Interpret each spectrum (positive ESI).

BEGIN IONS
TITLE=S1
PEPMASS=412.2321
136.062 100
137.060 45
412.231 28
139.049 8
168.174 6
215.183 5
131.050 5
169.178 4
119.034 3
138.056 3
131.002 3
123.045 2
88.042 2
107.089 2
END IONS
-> [M+H]+ of C22H29N5O3; best candidate, uncertain: CCCCCC(CC(=O)CCc1ccc(O)c(OC)c1)n1cnc2c(N)ncnc21. Likely class: Imidazopyrimidines. tR 309 s.
Ranked candidates for C22H29N5O3 [M+H]+: CCCCCC(CC(=O)CCc1ccc(O)c(OC)c1)n1cnc2c(N)ncnc21 (63%); not listed (37%)
Peaks: 412.231: precursor; 168.174: C11H22N+; 139.049: C6H7N2O2+; 137.060: C8H9O2+; 136.062: C5H6N5+; 131.050: C9H7O+

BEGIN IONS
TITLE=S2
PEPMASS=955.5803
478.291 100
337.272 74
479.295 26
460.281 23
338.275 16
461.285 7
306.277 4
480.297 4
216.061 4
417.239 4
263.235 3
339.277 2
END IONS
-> Ion formula probably C46H89N2O14P2+. Likely class: Glycerophospholipids. tR 412 s.
Peaks: 306.277: C20H36NO+

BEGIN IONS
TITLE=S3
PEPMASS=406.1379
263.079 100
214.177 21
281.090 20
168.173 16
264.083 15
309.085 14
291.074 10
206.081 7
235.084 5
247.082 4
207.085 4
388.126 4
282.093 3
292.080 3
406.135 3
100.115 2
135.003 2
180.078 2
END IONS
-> Ion formula probably C22H20N3O5+. tR 307 s.
Ranked candidates for C22H19N3O5 [M+H]+: O=C(O)C1CCCN1C(=O)c1cc2c([nH]c3ccccc32)c(-c2ccc(CO)o2)n1 (in silico) (19%); not listed (81%)
Peaks: 406.135: precursor; 309.085: C17H13N2O4+; 291.074: C17H11N2O3+; 281.090: C16H13N2O3+; 235.084: C15H11N2O+; 206.081: C11H12NO3+

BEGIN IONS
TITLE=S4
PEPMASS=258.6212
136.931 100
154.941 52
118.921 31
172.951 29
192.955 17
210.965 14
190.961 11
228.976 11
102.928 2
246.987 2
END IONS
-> Likely inorganic or metal-containing ion. tR 412 s.

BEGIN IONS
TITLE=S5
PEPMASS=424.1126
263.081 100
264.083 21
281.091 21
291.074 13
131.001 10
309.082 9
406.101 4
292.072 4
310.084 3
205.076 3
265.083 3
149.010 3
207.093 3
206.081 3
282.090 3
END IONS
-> Ion C21H18N3O7+, likely [M+H]+ of C21H17N3O7; structure open. tR 293 s.
Ranked candidates for C21H17N3O7 [M+H]+: O=C(O)CC(NC(=O)c1cc2c([nH]c3ccccc32)c(-c2ccc(CO)o2)n1)C(=O)O (in silico) (17%); not listed (83%)
Peaks: 281.091: C16H13N2O3+; 263.081: C16H11N2O2+

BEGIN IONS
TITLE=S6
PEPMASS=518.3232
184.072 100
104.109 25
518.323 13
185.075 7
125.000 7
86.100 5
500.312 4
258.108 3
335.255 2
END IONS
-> Ion C26H49NO7P+, likely [M+H]+ of C26H48NO7P; structure open. Likely class: Glycerophospholipids. tR 397 s.
Peaks: 518.323: precursor; 500.312: C26H47NO6P+; 184.072: C5H15NO4P+; 125.000: C2H6O4P+

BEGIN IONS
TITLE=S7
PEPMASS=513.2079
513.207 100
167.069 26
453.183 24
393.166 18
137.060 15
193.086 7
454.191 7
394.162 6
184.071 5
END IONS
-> [M+Na]+ of C26H34O9; best candidate, uncertain: COc1cc(CCC(CC(CCc2cc(OC)c(O)c(OC)c2)OC(C)=O)OC(C)=O)ccc1O. Likely class: Diarylheptanoids. tR 363 s.
Ranked candidates for C26H34O9 [M+Na]+: COc1cc(CCC(CC(CCc2cc(OC)c(O)c(OC)c2)OC(C)=O)OC(C)=O)ccc1O (63%); not listed (37%)
Peaks: 513.207: precursor; 453.183: C24H30NaO7+; 193.086: C11H13O3+; 137.060: C8H9O2+

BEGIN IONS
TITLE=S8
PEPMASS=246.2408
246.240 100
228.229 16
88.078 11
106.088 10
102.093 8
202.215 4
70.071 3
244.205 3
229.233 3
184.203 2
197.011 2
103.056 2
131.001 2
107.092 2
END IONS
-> Composition C14H32NO2+; not identified further. A better scan would help confirm this. tR 312 s.

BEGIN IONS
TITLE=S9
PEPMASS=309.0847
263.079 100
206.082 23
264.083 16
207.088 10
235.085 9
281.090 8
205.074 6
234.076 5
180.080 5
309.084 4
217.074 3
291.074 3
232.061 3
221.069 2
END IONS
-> [M+H]+ of C17H12N2O4, probably Flazin, O=C(O)c1cc2c([nH]c3ccccc32)c(-c2ccc(CO)o2)n1. Likely class: Harmala alkaloids. tR 284 s.
Ranked candidates for C17H12N2O4 [M+H]+: Flazin, O=C(O)c1cc2c([nH]c3ccccc32)c(-c2ccc(CO)o2)n1 (81%); not listed (19%)
Peaks: 309.084: precursor; 281.090: C16H13N2O3+; 263.079: C16H11N2O2+; 235.085: C15H11N2O+; 205.074: C14H9N2+; 180.080: C13H10N+

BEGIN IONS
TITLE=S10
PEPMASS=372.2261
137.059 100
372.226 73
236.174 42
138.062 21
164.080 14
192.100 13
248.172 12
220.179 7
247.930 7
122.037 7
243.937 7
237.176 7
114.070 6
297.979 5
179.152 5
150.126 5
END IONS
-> Ion C21H30N3O3+, likely [M+H]+ of C21H29N3O3; structure open. tR 308 s.
Peaks: 372.226: precursor; 236.174: C13H22N3O+; 220.179: C13H22N3+; 192.100: C11H14NO2+; 164.080: C8H10N3O+; 150.126: C10H16N+; 137.059: C8H9O2+

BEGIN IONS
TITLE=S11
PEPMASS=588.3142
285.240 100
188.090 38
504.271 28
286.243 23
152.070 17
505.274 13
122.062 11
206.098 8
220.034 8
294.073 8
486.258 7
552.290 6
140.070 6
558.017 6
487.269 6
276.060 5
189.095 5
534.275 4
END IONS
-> Ion C25H51NO12P+, likely [M+H]+ of C25H50NO12P; structure open. tR 379 s.
Peaks: 552.290: C25H47NO10P+; 504.271: C24H43NO8P+; 285.240: C17H33O3+; 206.098: C15H12N+; 188.090: C8H14NO4+; 152.070: C8H10NO2+; 140.070: C7H10NO2+; 122.062: C7H8NO+

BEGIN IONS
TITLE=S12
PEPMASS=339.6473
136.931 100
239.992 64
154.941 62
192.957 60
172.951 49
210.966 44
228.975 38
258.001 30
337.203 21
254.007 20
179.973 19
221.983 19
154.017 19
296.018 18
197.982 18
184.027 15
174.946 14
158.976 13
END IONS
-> No confident formula. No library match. tR 402 s.

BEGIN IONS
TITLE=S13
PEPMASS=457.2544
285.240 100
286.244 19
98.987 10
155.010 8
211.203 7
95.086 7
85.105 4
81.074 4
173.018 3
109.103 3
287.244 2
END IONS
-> Tentatively the lipid LPG 14:0 (C20H41O9P, [M+H]+). tR 396 s.
Peaks: 285.240: C17H33O3+; 211.203: C14H27O+; 155.010: C3H8O5P+; 95.086: C7H11+

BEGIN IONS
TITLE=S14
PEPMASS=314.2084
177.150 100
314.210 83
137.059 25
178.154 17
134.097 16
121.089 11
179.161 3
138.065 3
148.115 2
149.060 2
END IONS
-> Ion formula probably C20H28NO2+. tR 294 s.
Peaks: 314.210: precursor; 137.059: C8H9O2+; 134.097: C9H12N+

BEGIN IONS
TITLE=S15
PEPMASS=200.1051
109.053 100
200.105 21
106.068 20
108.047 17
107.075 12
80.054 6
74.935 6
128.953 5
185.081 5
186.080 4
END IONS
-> Ion C13H14NO+, likely [M+H]+ of C13H13NO; structure open. Likely class: Benzene and substituted derivatives. A better scan would help confirm this. tR 347 s.

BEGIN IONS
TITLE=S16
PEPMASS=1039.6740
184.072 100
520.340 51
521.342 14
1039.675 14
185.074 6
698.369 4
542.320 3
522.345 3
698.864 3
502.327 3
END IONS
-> Ion formula probably C52H101N2O14P2+. Likely class: Glycerophospholipids. tR 409 s.
Peaks: 1039.675: precursor; 698.369: C28H62NO14P2+; 184.072: C5H15NO4P+

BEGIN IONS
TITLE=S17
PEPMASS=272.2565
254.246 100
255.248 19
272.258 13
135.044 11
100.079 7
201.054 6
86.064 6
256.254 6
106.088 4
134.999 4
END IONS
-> Ion C16H34NO2+, likely [M+H]+ of C16H33NO2; structure open. A better scan would help confirm this. tR 361 s.
Peaks: 272.258: precursor; 254.246: C16H32NO+

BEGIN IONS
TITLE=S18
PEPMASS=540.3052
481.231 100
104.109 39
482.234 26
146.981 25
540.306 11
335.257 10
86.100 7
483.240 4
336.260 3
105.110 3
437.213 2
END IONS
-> Ion C26H48NNaO7P+, likely [M+Na]+ of C26H48NO7P; structure open. tR 397 s.
Peaks: 540.306: precursor; 481.231: C23H39NaO7P+; 146.981: C2H5NaO4P+

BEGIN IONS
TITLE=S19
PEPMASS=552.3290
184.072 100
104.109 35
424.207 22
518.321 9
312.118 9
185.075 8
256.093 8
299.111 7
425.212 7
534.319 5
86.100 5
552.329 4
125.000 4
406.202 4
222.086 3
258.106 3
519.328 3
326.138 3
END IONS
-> Tentatively the lipid LPC 18:2;O2 (C26H50NO9P, [M+H]+). tR 363 s.
Peaks: 552.329: precursor; 534.319: C26H49NO8P+; 424.207: C18H35NO8P+; 312.118: C11H23NO7P+; 256.093: C8H19NO6P+; 184.072: C5H15NO4P+; 125.000: C2H6O4P+

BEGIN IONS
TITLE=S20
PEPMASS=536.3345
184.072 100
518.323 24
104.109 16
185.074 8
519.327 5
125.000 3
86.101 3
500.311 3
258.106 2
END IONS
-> Ion C26H51NO8P+, likely [M+H]+ of C26H50NO8P; structure open. Likely class: Glycerophospholipids. tR 352 s.
Peaks: 518.323: C26H49NO7P+; 184.072: C5H15NO4P+; 104.109: C5H14NO+

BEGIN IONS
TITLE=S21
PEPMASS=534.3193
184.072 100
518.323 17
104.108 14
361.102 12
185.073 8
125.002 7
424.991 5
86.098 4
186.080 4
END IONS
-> Tentatively the lipid PC 18:2 (C26H48NO8P, [M+H]+). A better scan would help confirm this. tR 362 s.
Peaks: 184.072: C5H15NO4P+; 104.108: C5H14NO+

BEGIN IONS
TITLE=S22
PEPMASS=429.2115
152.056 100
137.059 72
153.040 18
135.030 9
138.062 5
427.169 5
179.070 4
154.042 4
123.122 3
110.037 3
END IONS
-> Tentative formulas, best first: C22H29N4O5+, score 0.19. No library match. tR 296 s.

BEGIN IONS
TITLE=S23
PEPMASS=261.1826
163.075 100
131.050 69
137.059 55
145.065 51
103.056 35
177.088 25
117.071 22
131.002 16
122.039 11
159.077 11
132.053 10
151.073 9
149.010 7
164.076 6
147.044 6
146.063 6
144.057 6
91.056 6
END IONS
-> [M+H-H2O]+ of C17H26O3; best candidate, uncertain: Paradol, CCCCCCCC(=O)CCc1ccc(O)c(OC)c1. Likely class: Phenols. tR 345 s.
Ranked candidates for C17H26O3 [M+H-H2O]+: Paradol, CCCCCCCC(=O)CCc1ccc(O)c(OC)c1 (65%); not listed (35%)
Peaks: 163.075: C10H11O2+; 151.073: C9H11O2+; 147.044: C9H7O2+; 145.065: C10H9O+; 137.059: C8H9O2+; 131.050: C9H7O+; 117.071: C9H9+; 103.056: C8H7+

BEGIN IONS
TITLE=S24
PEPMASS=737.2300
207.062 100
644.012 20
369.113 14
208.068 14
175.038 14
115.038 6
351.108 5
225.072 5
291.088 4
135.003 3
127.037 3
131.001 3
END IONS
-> Ion C34H41O18+, likely [M+H-H2O]+ of C34H42O19; structure open. Likely class: Cinnamic acids and derivatives. tR 277 s.
Ranked candidates for C34H42O19 [M+H-H2O]+: 1,2-Disinapoylgentiobiose, COc1cc(C=CC(=O)OC2OC(COC3OC(CO)C(O)C(O)C3O)C(O)C(O)C2OC(=O)C=Cc2cc(OC)c(O)c(OC)c2)cc(OC)c1O (6%); 3',6-Disinapoylsucrose, COc1cc(C=CC(=O)OCC2OC(OC3(CO)OC(CO)C(O)C3OC(=O)C=Cc3cc(OC)c(O)c(OC)c3)C(O)C(O)C2O)cc(OC)c1O (6%); COc1cc(C=CC(=O)OCC2OC(CO)(OC3OC(CO)C(O)C(OC(=O)C=Cc4cc(OC)c(O)c(OC)c4)C3O)C(O)C2O)cc(OC)c1O (3%); not listed (85%)
Peaks: 351.108: C17H19O8+; 207.062: C11H11O4+; 175.038: C10H7O3+; 115.038: C5H7O3+

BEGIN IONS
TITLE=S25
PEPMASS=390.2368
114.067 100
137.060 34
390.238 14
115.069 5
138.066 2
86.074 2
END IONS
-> Ion formula probably C21H32N3O4+. Another ion of the same compound would help confirm this. tR 304 s.
Peaks: 390.238: precursor; 137.060: C8H9O2+

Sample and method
Source given for the study: food metagenome
Mass spectrometer: maXis
Sample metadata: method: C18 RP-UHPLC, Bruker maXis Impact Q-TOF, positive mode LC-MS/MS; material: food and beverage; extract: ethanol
Title: Global Foodomics dataset 3500
Keywords: food
